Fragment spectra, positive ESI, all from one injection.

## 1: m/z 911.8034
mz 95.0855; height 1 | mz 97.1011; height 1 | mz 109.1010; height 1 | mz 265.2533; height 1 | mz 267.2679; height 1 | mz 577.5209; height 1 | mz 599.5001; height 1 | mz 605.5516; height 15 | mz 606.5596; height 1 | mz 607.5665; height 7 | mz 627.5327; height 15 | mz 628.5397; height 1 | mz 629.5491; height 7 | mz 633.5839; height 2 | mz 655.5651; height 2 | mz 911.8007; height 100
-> C57H108NaO6+; most likely C57H108O6 as [M+Na]+. No structure assigned. Likely class: Glycerolipids. Estimated probability 0.87. Observed at 1760 s.
Peak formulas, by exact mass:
  m/z 95.0855 C7H11+
  m/z 97.1011 C7H13+
  m/z 109.1010 C8H13+
  m/z 265.2533 C18H33O+
  m/z 267.2679 C18H35O+
  m/z 577.5209 C37H69O4+
  m/z 599.5001 C37H68NaO4+
  m/z 605.5516 C39H73O4+
  m/z 607.5665 C39H75O4+
  m/z 627.5327 C39H72NaO4+
  m/z 633.5839 C41H77O4+
  m/z 655.5651 C41H76NaO4+
  m/z 911.8007 C57H108NaO6+ precursor

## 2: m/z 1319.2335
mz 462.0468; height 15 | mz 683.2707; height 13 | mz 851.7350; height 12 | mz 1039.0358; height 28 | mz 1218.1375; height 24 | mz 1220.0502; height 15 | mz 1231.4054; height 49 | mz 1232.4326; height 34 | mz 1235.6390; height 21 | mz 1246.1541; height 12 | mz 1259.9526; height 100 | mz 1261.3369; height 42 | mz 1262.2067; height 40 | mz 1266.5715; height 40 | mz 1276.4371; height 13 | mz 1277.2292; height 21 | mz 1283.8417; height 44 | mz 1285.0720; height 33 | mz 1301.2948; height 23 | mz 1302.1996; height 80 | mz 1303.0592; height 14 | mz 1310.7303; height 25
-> The ion is C90H160NO4+. Another ion of the same compound would help confirm this. Some main peaks are unassigned, so the spectrum may be mixed. Observed at 1748 s.

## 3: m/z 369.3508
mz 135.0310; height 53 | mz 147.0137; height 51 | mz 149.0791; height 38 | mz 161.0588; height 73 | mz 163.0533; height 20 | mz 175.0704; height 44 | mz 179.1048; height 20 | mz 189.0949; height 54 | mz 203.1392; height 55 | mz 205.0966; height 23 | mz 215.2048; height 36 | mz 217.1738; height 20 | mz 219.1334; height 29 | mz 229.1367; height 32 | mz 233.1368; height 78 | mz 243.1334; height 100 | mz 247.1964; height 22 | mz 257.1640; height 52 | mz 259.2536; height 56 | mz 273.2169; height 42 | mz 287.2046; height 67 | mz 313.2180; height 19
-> Tentative composition C27H45+. This scan alone may not settle the call. Some main peaks are unassigned, so the spectrum may be mixed. Observed at 1756 s.

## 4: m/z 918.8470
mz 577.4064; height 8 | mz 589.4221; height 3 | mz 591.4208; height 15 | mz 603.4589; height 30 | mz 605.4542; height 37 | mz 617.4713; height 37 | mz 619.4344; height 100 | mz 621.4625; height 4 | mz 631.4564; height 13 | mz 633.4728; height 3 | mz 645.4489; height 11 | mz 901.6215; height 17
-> Tentative composition C58H112NO6+. Some main peaks are unassigned, so the spectrum may be mixed. Observed at 1731 s.

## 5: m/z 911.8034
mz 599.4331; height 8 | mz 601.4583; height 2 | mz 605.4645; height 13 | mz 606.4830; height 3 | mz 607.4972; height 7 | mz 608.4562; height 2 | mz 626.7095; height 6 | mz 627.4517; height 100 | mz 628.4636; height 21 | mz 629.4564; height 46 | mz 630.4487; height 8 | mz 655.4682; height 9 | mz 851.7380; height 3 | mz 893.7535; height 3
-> Tentative composition C57H108NaO6+. Another ion of the same compound would help confirm this. Some main peaks are unassigned, so the spectrum may be mixed. Observed at 1761 s.

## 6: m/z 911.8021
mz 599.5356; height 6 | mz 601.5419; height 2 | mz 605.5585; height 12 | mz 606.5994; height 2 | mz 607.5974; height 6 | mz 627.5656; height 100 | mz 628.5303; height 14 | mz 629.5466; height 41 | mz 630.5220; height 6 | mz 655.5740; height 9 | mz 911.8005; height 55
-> The ion is C57H108NaO6+. This scan alone may not settle the call. Observed at 1750 s.

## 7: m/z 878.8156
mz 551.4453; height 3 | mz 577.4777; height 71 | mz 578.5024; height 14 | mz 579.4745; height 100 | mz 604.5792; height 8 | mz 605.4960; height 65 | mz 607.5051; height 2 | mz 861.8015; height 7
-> The ion is C55H108NO6+. This scan alone may not settle the call. Some main peaks are unassigned, so the spectrum may be mixed. Observed at 1730 s.

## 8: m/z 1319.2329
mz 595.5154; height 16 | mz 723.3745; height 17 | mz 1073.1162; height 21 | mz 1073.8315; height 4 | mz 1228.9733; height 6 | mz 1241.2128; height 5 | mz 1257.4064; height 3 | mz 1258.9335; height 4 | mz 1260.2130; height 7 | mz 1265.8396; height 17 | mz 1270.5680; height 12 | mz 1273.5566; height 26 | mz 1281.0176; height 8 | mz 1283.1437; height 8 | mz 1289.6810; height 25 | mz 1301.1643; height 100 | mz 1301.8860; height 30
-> The ion is C90H160NO4+. Another ion of the same compound would help confirm this. Some main peaks are unassigned, so the spectrum may be mixed. Observed at 1738 s.

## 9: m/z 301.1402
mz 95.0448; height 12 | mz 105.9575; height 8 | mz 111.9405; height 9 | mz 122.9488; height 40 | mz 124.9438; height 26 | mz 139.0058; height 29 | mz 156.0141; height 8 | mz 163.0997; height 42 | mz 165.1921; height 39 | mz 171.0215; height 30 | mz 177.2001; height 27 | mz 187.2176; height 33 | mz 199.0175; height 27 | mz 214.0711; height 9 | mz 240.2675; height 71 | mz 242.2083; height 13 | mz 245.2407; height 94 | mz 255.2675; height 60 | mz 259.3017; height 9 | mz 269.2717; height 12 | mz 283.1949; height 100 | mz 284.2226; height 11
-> Tentative composition C16H22NaO4+. This scan alone may not settle the call. Some main peaks are unassigned, so the spectrum may be mixed. Observed at 1751 s.

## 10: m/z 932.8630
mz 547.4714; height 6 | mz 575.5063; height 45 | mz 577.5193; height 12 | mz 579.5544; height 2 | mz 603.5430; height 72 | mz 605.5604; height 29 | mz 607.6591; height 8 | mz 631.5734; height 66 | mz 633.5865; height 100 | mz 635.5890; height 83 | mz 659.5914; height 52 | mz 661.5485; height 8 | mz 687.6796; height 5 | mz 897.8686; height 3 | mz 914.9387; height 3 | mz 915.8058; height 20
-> The ion is C59H114NO6+. This scan alone may not settle the call. Observed at 1760 s.

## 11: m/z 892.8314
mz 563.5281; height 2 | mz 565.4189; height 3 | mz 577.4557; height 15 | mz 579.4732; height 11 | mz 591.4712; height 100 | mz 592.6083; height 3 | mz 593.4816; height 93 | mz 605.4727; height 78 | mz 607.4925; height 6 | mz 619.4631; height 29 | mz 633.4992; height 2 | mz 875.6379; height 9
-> Tentative composition C56H110NO6+. This scan alone may not settle the call. Some main peaks are unassigned, so the spectrum may be mixed. Observed at 1733 s.

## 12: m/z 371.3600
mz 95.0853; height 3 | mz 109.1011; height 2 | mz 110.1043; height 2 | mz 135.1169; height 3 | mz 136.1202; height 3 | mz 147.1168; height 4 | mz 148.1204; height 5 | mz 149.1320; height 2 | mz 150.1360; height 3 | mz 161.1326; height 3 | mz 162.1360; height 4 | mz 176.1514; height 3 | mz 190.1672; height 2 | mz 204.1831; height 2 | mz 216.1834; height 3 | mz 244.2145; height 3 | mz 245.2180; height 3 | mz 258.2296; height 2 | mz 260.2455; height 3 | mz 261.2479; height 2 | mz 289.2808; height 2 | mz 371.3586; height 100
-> By mass alone: 161.1326 C12H17+, 149.1320 C11H17+, 147.1168 C11H15+, 135.1169 C10H15+, 109.1011 C8H13+, 95.0853 C7H11+. Observed at 1748 s.

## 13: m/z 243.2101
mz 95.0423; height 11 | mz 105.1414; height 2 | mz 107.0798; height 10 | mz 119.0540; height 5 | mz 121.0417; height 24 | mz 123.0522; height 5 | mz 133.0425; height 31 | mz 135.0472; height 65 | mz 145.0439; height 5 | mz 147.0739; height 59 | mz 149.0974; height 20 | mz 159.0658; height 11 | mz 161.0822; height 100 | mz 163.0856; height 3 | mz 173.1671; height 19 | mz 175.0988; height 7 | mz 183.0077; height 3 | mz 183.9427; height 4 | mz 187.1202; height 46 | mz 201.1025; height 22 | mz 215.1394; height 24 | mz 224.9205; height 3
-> The ion is C18H27+. This scan alone may not settle the call. Some main peaks are unassigned, so the spectrum may be mixed. Observed at 1743 s.

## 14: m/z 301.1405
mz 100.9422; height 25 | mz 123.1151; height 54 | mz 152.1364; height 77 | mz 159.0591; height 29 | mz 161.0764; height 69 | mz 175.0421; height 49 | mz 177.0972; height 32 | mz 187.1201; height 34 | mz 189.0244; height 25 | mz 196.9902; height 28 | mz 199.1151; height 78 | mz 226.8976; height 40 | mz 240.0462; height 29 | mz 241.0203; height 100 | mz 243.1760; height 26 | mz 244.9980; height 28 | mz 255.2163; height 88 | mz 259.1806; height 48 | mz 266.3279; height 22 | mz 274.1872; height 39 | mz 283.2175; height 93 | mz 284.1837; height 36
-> Tentative composition C16H22NaO4+. Observed at 1725 s.

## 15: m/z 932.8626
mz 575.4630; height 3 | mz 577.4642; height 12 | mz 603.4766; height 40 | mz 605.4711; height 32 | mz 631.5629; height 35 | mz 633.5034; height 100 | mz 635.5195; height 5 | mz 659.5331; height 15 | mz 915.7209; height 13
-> Tentative composition C59H114NO6+. Some main peaks are unassigned, so the spectrum may be mixed. Observed at 1751 s.

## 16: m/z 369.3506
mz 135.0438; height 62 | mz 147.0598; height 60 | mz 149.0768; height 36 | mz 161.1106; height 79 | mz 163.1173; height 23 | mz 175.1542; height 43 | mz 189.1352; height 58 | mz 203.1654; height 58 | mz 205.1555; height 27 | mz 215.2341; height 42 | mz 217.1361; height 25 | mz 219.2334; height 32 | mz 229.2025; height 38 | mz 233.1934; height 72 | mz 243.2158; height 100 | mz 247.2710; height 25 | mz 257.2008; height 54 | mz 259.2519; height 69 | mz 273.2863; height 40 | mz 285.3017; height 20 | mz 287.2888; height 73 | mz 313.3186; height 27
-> Tentative composition C27H45+. This scan alone may not settle the call. Some main peaks are unassigned, so the spectrum may be mixed. Observed at 1745 s.

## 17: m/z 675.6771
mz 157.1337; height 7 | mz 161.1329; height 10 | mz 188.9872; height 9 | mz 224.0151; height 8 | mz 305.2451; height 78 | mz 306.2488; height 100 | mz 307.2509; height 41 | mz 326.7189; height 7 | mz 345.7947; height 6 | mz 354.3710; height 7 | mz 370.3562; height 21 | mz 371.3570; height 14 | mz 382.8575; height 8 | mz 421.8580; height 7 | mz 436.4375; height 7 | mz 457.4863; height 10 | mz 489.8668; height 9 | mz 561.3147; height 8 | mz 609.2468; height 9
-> By mass alone: 161.1329 C12H17+, 157.1337 C8H17N2O+. Observed at 1736 s.

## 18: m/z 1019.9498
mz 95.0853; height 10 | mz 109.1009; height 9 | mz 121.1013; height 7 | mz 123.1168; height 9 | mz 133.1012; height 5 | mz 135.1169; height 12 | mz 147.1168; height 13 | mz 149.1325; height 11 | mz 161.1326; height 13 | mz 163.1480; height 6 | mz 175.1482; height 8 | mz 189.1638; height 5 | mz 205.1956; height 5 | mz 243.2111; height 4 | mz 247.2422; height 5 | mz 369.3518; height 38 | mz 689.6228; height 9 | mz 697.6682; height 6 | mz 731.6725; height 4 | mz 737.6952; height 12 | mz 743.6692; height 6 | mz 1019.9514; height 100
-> C72H123O2+; most likely C72H122O2 as [M+H]+. No structure assigned. This scan alone may not settle the call. Estimated probability 0.71. Observed at 1738 s.
Structure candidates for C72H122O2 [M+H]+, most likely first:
  0.25 CC(C)CCCC(C)C1CCC2C3CC=C4CC(CCCCCCCCC=CCCCCCCCC(=O)OC5CCC6(C)C(=CCC7C6CCC6(C)C(C(C)CCCC(C)C)CCC76)C5)CCC4(C)C3CCC12C
  0.75 something else
Peak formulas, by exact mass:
  m/z 95.0853 C7H11+
  m/z 109.1009 C8H13+
  m/z 121.1013 C9H13+
  m/z 123.1168 C9H15+
  m/z 133.1012 C10H13+
  m/z 135.1169 C10H15+
  m/z 147.1168 C11H15+
  m/z 149.1325 C11H17+
  m/z 161.1326 C12H17+
  m/z 163.1480 C12H19+
  m/z 175.1482 C13H19+
  m/z 189.1638 C14H21+
  m/z 205.1956 C15H25+
  m/z 243.2111 C18H27+
  m/z 247.2422 C18H31+
  m/z 369.3518 C27H45+
  m/z 689.6228 C48H81O2+
  m/z 731.6725 C51H87O2+
  m/z 737.6952 C54H89+
  m/z 743.6692 C52H87O2+
  m/z 1019.9514 C72H123O2+ precursor

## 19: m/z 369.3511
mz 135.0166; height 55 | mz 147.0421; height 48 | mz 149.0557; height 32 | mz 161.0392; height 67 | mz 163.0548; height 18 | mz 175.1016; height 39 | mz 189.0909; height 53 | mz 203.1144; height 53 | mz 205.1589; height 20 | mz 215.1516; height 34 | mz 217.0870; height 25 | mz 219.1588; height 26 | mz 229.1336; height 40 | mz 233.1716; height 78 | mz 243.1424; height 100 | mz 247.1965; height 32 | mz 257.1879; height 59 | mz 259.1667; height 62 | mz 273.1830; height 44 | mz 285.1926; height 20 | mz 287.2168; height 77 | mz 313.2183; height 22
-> The ion is C27H45+. This scan alone may not settle the call. Some main peaks are unassigned, so the spectrum may be mixed. Observed at 1727 s.

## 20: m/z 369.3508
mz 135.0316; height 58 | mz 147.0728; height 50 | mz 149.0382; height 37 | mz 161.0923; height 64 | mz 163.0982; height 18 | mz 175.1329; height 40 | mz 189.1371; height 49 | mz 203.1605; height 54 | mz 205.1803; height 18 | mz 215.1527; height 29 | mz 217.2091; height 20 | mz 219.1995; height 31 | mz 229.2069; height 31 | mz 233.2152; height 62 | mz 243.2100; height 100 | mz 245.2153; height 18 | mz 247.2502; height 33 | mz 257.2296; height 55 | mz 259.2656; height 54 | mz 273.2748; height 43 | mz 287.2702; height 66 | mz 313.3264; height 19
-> Tentative composition C27H45+. Some main peaks are unassigned, so the spectrum may be mixed. Observed at 1766 s.

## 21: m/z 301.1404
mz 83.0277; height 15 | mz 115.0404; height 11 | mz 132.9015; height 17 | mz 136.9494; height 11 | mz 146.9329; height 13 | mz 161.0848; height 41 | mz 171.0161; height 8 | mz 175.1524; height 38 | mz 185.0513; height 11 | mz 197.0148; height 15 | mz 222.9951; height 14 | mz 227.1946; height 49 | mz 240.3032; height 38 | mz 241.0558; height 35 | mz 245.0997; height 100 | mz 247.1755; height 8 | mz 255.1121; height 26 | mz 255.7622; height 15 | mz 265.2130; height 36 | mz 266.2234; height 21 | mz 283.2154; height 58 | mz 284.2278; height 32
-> Tentative composition C16H22NaO4+. This scan alone may not settle the call. Some main peaks are unassigned, so the spectrum may be mixed. Observed at 1765 s.

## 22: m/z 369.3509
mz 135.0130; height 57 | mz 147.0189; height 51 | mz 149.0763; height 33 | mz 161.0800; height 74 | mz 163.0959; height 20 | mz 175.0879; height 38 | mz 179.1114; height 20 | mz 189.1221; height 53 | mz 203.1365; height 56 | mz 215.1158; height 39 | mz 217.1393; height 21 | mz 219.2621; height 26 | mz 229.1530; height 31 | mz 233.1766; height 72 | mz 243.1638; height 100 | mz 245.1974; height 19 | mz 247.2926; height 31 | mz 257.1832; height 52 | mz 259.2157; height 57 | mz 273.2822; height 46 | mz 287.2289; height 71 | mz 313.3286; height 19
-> The ion is C27H45+. This scan alone may not settle the call. Some main peaks are unassigned, so the spectrum may be mixed. Observed at 1735 s.

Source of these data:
Organism: Homo sapiens
Mass spectrometer: LTQ Velos ETD
Preparation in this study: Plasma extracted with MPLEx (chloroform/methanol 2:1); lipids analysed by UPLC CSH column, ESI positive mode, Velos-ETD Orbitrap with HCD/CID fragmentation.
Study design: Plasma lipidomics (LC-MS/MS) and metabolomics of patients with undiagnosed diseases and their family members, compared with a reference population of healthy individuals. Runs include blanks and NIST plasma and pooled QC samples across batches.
Material: blood plasma
Clinical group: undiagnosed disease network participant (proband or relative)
Method: LC-MS/MS lipidomics, positive mode
Data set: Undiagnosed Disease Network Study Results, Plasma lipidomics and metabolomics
